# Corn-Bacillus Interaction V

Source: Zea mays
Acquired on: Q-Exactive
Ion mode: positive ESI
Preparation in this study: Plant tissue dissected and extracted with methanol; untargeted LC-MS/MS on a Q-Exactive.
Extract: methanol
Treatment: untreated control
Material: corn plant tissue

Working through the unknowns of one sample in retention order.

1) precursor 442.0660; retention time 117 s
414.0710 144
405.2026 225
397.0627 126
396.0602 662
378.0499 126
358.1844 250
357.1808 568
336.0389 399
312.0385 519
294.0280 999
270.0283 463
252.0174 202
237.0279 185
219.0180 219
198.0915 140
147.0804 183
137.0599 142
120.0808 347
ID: Neutral losses: CO to 414.0710, CH2O2 to 396.0602, CH2O2 + H2O to 378.0499. Small ions: 120.0808 C8H10N+. Commonly read as 120.0808 (phenylalanine immonium), though other structures fit. Formula: undetermined. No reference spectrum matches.

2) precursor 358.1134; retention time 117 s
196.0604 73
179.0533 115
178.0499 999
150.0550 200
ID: [M+H]+ of C15H19NO9; probably HMBOA + O-Hex, COc1ccc2c(c1)OC(OC1OC(CO)C(O)C(O)C1O)C(=O)N2 or a near isomer.
Peak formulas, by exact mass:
196.0604 = C9H10NO4+
178.0499 = C9H8NO3+
150.0550 = C8H8NO2+
Chance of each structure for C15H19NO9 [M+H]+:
HMBOA + O-Hex, COc1ccc2c(c1)OC(OC1OC(CO)C(O)C(O)C1O)C(=O)N2, p=75%
COc1ccc2c(c1)OC(C1OC(CO)C(O)C(O)C1O)C(=O)N2O, p=3%
not listed, p=22%

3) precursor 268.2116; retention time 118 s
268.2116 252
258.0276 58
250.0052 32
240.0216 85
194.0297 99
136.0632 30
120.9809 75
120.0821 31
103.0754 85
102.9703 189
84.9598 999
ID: Tentative composition C12H30NO5+. A better scan would help confirm this. Much of the strong signal is not assigned to this ion.

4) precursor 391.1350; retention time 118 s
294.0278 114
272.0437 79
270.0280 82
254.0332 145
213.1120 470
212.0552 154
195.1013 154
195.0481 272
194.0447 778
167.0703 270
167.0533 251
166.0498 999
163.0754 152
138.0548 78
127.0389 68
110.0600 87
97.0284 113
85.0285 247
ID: [M+NH4]+ of C15H19NO10; probably DIMBOA + O-Hex, COc1ccc2c(c1)OC(OC1OC(CO)C(O)C(O)C1O)C(=O)N2O or a near isomer.
Peak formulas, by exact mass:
213.1120 = C11H17O4+
212.0552 = C9H10NO5+
195.1013 = C11H15O3+
194.0447 = C9H8NO4+
167.0703 = C9H11O3+
166.0498 = C8H8NO3+
163.0754 = C10H11O2+
138.0548 = C7H8NO2+
127.0389 = C6H7O3+
110.0600 = C6H8NO+
97.0284 = C5H5O2+
85.0285 = C4H5O2+
Chance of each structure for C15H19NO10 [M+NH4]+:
DIMBOA + O-Hex, COc1ccc2c(c1)OC(OC1OC(CO)C(O)C(O)C1O)C(=O)N2O, p=85%
not listed, p=15%

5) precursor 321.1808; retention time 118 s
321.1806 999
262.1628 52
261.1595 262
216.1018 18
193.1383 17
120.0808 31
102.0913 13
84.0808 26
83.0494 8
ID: Neutral losses: C2H4O2 to 261.1595. Tentative formulas, best first: C17H25N2O4+ (score 0.68, explains 74%). Under C17H25N2O4+: main product ions: 261.1595 C15H21N2O2+, 216.1018 C13H14NO2+, 120.0808 C8H10N+, 102.0913 C5H12NO+, 84.0808 C5H10N+. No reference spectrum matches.

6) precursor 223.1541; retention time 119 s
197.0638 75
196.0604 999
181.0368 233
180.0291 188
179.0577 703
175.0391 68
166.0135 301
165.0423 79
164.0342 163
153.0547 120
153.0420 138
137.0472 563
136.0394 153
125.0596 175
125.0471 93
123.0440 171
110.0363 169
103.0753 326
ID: The ion is C10H23O5+. Much of the strong signal is not assigned to this ion.

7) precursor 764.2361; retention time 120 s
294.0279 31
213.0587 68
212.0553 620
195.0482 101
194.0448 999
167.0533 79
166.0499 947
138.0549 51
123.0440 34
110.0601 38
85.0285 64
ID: Tentative composition C30H42N3O20+. This ion alone may not settle the call.
Peak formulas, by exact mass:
212.0553 = C9H10NO5+
194.0448 = C9H8NO4+
166.0499 = C8H8NO3+
138.0549 = C7H8NO2+
85.0285 = C4H5O2+

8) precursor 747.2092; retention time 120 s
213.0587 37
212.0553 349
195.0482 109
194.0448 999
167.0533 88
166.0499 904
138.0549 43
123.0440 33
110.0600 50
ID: Tentative composition C30H39N2O20+.
Peak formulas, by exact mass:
212.0553 = C9H10NO5+
194.0448 = C9H8NO4+
166.0499 = C8H8NO3+
138.0549 = C7H8NO2+
110.0600 = C6H8NO+
Chance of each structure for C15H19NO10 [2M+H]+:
DIMBOA + O-Hex, COc1ccc2c(c1)OC(OC1OC(CO)C(O)C(O)C1O)C(=O)N2O, p=30%
not listed, p=70%

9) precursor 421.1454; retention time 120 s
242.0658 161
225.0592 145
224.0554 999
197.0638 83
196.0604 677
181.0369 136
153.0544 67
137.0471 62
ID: [M+NH4]+ of C16H21NO11; probably COc1ccc2c(c1OC)OC(OC1OC(CO)C(O)C(O)C1O)C(=O)N2O or a near isomer. Class: Organooxygen compounds.
Peak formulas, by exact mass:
242.0658 = C10H12NO6+
224.0554 = C10H10NO5+
196.0604 = C9H10NO4+
181.0369 = C8H7NO4+•
153.0544 = C8H9O3+
Chance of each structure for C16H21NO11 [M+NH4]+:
COc1ccc2c(c1OC)OC(OC1OC(CO)C(O)C(O)C1O)C(=O)N2O, p=72%
not listed, p=28%

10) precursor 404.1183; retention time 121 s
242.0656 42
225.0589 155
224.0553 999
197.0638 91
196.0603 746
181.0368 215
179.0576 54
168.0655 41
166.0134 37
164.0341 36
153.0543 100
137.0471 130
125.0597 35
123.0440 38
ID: Tentatively COc1ccc2c(c1OC)OC(OC1OC(CO)C(O)C(O)C1O)C(=O)N2O or a related isomer (C16H21NO11, [M+H]+).
Peak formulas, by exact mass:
242.0656 = C10H12NO6+
224.0553 = C10H10NO5+
196.0603 = C9H10NO4+
181.0368 = C8H7NO4+•
168.0655 = C8H10NO3+
153.0543 = C8H9O3+
137.0471 = C7H7NO2+•
Chance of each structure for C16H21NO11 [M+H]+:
COc1ccc2c(c1OC)OC(OC1OC(CO)C(O)C(O)C1O)C(=O)N2O, p=58%
COc1cc2c(cc1OC)N(O)C(=O)C(OC1OC(CO)C(O)C(O)C1O)O2 (in silico), p=3%
not listed, p=39%

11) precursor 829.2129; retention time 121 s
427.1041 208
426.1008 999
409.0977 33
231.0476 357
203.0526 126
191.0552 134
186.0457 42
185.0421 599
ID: Tentative composition C32H42N2NaO22+.
Peak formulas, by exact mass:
426.1008 = C16H21NNaO11+
231.0476 = C7H12NaO7+
203.0526 = C6H12NaO6+
191.0552 = C7H11O6+
185.0421 = C6H10NaO5+

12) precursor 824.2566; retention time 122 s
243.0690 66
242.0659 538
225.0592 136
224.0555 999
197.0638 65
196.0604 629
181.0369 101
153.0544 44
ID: Tentative composition C32H46N3O22+. This ion alone may not settle the call.
Peak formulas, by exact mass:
242.0659 = C10H12NO6+
224.0555 = C10H10NO5+
196.0604 = C9H10NO4+
181.0369 = C8H7NO4+•
153.0544 = C8H9O3+

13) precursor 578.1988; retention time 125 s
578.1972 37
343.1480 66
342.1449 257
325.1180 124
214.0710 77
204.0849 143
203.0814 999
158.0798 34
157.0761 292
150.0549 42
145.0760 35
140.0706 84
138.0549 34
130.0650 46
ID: Small ions: 157.0761 C10H9N2+, 140.0706 C7H10NO2+. Tentative formulas, best first: C18H38N5O12P2+ (score 0.10, explains 100%). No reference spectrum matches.

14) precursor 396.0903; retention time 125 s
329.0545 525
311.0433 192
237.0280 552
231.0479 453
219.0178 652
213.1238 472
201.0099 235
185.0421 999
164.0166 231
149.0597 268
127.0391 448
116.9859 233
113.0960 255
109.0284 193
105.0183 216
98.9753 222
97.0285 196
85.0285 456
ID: Tentatively DIMBOA + O-Hex, COc1ccc2c(c1)OC(OC1OC(CO)C(O)C(O)C1O)C(=O)N2O or a related isomer (C15H19NO10, [M+Na]+). A better scan would help confirm this.
Peak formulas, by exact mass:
237.0280 = C10H7NO6+•
231.0479 = C7H12NaO7+
185.0421 = C6H10NaO5+
164.0166 = C2H7NNaO6+
149.0597 = C9H9O2+
127.0391 = C6H7O3+
113.0960 = C7H13O+
109.0284 = C6H5O2+
105.0183 = C3H5O4+
97.0285 = C5H5O2+
85.0285 = C4H5O2+
Chance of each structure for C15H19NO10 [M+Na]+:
DIMBOA + O-Hex, COc1ccc2c(c1)OC(OC1OC(CO)C(O)C(O)C1O)C(=O)N2O, p=61%
O=C1C(OC2OC(CO)C(O)C(O)C2O)Oc2cc(CO)ccc2N1O, p=4%
COC(=O)CC(C=CC(=O)O)=C(C#N)OC1OC(CO)C(O)C(O)C1O, p=3%
not listed, p=32%

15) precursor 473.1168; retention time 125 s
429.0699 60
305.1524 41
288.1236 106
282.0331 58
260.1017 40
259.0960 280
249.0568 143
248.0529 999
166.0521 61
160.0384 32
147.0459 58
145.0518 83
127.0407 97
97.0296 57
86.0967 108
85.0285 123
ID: Tentative composition C20H22N2NaO10+. This ion alone may not settle the call.
Peak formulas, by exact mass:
288.1236 = C16H18NO4+
259.0960 = C15H15O4+
248.0529 = C10H11NNaO5+
86.0967 = C5H12N+
85.0285 = C4H5O2+

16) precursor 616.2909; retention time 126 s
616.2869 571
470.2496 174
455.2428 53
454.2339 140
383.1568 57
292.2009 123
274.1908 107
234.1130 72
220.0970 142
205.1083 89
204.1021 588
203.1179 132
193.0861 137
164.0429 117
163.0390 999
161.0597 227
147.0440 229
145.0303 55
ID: C31H42N3O10+; most likely C31H41N3O10 as [M+H]+. No structure assigned.
Peak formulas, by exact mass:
616.2869 = C31H42N3O10+ precursor
470.2496 = C22H36N3O8+
455.2428 = C27H35O6+
454.2339 = C25H32N3O5+
292.2009 = C16H26N3O2+
274.1908 = C16H24N3O+
234.1130 = C13H16NO3+
220.0970 = C12H14NO3+
204.1021 = C12H14NO2+
203.1179 = C12H15N2O+
193.0861 = C11H13O3+
163.0390 = C9H7O3+
161.0597 = C10H9O2+
147.0440 = C9H7O2+

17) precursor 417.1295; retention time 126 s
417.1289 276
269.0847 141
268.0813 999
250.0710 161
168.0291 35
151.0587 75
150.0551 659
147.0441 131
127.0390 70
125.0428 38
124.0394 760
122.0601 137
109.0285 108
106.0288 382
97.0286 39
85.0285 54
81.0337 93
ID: Tentative formulas, best first: C20H21N2O8+ (score 0.80, explains 92%). The first would be C20H20N2O8 as [M+H]+. Under C20H21N2O8+: main product ions: 268.0813 C12H14NO6+, 250.0710 C12H12NO5+, 150.0551 C8H8NO2+, 147.0441 C9H7O2+, 127.0390 C6H7O3+, 124.0394 C6H6NO2+, 122.0601 C7H8NO+, 109.0285 C6H5O2+, 106.0288 C6H4NO+, 85.0285 C4H5O2+, 81.0337 C5H5O+. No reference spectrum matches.

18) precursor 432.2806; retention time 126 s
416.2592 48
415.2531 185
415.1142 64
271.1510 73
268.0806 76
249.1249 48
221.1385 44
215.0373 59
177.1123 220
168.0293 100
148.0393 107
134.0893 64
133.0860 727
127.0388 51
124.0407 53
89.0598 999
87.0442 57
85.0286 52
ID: [M+NH4]+ of C18H38O10, probably Nonaethylene glycol, OCCOCCOCCOCCOCCOCCOCCOCCOCCO.
Peak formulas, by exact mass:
415.2531 = C18H39O10+ loss of NH3
221.1385 = C10H21O5+ from *CCOCCOCCOCCOCCO
177.1123 = C8H17O4+ from *CCOCCOCCOCCO
168.0293 = C7H6NO4+
133.0860 = C6H13O3+ from *CCOCCOCCO
127.0388 = C6H7O3+
89.0598 = C4H9O2+ from *CCOCCO
87.0442 = C4H7O2+
85.0286 = C4H5O2+
Chance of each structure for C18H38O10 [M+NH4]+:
Nonaethylene glycol, OCCOCCOCCOCCOCCOCCOCCOCCOCCO, p=84%
not listed, p=16%

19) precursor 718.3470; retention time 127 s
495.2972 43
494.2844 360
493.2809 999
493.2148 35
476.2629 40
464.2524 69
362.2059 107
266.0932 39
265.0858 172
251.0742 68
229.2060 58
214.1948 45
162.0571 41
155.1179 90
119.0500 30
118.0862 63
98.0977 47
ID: Small ions: 155.1179 C8H15N2O+, 118.0862 C5H12NO2+. Formula: undetermined. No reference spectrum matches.

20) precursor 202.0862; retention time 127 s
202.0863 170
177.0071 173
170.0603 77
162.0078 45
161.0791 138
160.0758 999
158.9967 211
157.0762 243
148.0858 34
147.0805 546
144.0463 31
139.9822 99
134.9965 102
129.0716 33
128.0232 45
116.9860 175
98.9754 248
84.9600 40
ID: Tentative composition C12H12NO2+.
Peak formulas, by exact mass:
202.0863 = C12H12NO2+ precursor
170.0603 = C11H8NO+ loss of CH4O
160.0758 = C10H10NO+ loss of C2H2O
147.0805 = C10H11O+ loss of C2HNO
Chance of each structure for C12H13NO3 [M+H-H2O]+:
methyl 3-hydroxy-3-(1H-indol-3-yl)propanoate, COC(=O)CC(O)c1c[nH]c2ccccc12, p=15%
not listed, p=85%

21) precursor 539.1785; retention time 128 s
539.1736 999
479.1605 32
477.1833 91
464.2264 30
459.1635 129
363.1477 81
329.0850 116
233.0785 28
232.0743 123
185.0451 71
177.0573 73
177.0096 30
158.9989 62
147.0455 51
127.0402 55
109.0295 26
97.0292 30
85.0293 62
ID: Neutral losses: C6H8O6 to 363.1477. Formula: undetermined. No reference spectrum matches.

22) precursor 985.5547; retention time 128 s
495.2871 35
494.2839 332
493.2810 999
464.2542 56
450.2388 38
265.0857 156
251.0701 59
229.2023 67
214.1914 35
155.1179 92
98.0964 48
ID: Tentative composition C56H73N8O8+.
Peak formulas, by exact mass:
251.0701 = C16H11O3+
229.2023 = C11H25N4O+
155.1179 = C8H15N2O+
98.0964 = C6H12N+

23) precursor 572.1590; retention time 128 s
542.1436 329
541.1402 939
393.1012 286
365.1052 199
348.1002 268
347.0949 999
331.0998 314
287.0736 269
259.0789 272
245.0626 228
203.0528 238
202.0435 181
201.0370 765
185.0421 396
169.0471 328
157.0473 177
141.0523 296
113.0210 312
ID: Tentative composition C22H31NNaO15+.
Peak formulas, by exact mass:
541.1402 = C21H28NNaO14+•
365.1052 = C12H22NaO11+
347.0949 = C12H20NaO10+
331.0998 = C12H20NaO9+
287.0736 = C10H16NaO8+
259.0789 = C9H16NaO7+
245.0626 = C8H14NaO7+
203.0528 = C6H12NaO6+
201.0370 = C6H10NaO6+
185.0421 = C6H10NaO5+
169.0471 = C6H10NaO4+
157.0473 = C5H10NaO4+
141.0523 = C5H10NaO3+
113.0210 = C3H6NaO3+

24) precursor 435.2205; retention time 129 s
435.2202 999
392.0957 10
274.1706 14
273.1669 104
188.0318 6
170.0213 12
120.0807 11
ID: Neutral losses: C6H10O5 to 273.1669. Small ions: 120.0807 C8H10N+. Formula: undetermined. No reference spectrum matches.

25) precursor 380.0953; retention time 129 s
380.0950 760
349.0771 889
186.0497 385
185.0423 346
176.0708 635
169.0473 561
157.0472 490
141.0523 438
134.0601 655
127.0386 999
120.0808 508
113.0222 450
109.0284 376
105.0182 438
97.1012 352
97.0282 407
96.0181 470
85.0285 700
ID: C15H19NNaO9+; most likely C15H19NO9 as [M+Na]+. No structure assigned.
Peak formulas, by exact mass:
380.0950 = C15H19NNaO9+ precursor
349.0771 = C14H16NNaO8+•
185.0423 = C6H10NaO5+
176.0708 = C10H10NO2+
169.0473 = C6H10NaO4+
157.0472 = C5H10NaO4+
141.0523 = C5H10NaO3+
134.0601 = C8H8NO+
127.0386 = C6H7O3+
120.0808 = C8H10N+
109.0284 = C6H5O2+
105.0182 = C3H5O4+
97.1012 = C7H13+
97.0282 = C5H5O2+
85.0285 = C4H5O2+
Chance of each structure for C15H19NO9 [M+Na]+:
CON1C(=O)C(OC2OC(CO)C(O)C(O)C2O)Oc2ccccc21, p=44%
COc1ccc2c(c1)OC(C1(O)COC(CO)C(O)C1O)C(=O)N2O, p=3%
not listed, p=53%
